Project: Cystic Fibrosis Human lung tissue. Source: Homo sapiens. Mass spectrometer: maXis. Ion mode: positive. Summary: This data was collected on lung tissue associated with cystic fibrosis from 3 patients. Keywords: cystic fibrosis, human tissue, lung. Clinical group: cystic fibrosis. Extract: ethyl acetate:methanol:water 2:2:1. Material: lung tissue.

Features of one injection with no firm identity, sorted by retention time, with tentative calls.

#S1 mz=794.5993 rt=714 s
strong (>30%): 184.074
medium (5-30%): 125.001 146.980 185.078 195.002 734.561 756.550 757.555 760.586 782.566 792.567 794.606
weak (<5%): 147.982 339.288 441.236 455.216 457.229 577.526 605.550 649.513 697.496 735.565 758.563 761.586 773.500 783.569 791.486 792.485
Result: Probably PC O-38:5, C46H84NO7P, as [M+H]+. A better scan would help confirm this.

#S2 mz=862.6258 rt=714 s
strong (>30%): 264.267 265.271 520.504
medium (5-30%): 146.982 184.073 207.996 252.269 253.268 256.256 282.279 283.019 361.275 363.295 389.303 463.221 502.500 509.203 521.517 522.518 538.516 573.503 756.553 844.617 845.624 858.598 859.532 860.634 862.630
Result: A weak lead: Hex2Cer 34:1;O2, C46H87NO13, [M+H]+.
Peak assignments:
- 252.269: C17H34N+
- 264.267: C18H34N+
- 282.279: C18H36NO+
- 361.275: C23H37O3+
- 389.303: C25H41O3+
- 502.500: C34H64NO+
- 520.504: C34H66NO2+
- 538.516: C34H68NO3+
- 573.503: C34H69O6+
- 844.617: C46H86NO12+ (H2O lost)
- 862.630: C46H88NO13+ precursor

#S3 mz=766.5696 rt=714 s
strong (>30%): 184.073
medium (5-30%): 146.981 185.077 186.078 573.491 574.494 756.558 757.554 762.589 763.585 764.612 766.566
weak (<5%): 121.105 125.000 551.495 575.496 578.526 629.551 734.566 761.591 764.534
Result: Composition C44H81NO7P+; not identified further. A better scan would help confirm this.
Peak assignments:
- 573.491: C37H65O4+
- 574.494: C33H69NO4P+
- 766.566: C44H81NO7P+ precursor

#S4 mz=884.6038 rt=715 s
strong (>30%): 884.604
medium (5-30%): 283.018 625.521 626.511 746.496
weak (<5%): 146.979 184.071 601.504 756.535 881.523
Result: Probably Hex2Cer 34:1;O2, C46H87NO13, as [M+Na]+. A better scan would help confirm this.
Peak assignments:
- 601.504: C35H69O7+
- 625.521: C39H70NaO4+
- 626.511: C38H69NNaO4+
- 746.496: C37H73NNaO12+
- 884.604: C46H87NNaO13+ precursor

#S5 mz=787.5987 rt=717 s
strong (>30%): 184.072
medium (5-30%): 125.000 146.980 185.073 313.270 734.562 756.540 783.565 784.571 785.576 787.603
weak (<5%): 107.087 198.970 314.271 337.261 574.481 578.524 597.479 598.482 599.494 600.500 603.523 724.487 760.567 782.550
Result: Tentative composition C44H85NO8P+. What was isolated is the M+1 isotope of that ion.

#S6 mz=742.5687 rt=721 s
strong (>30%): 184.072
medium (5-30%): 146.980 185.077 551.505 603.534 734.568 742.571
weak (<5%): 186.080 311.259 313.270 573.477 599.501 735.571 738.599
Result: Tentative composition C42H81NO7P+. A better scan would help confirm this.
Peak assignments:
- 551.505: C35H67O4+
- 603.534: C39H71O4+
- 742.571: C42H81NO7P+ precursor

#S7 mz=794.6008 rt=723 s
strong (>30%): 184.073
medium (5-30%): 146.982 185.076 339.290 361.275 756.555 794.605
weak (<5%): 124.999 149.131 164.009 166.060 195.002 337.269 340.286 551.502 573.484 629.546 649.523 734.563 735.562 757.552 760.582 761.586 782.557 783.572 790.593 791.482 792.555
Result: C46H85NO7P+; most likely C46H84NO7P as [M+H]+. No structure assigned.
Peak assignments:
- 339.290: C21H39O3+
- 361.275: C23H37O3+
- 649.523: C43H69O4+
- 794.605: C46H85NO7P+ precursor

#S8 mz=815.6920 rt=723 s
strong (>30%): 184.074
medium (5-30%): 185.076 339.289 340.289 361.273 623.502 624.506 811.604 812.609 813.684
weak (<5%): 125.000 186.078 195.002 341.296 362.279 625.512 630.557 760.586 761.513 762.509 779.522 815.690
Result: C47H96N2O6P+; most likely C47H95N2O6P as [M+H]+. No structure assigned. A better scan would help confirm this.
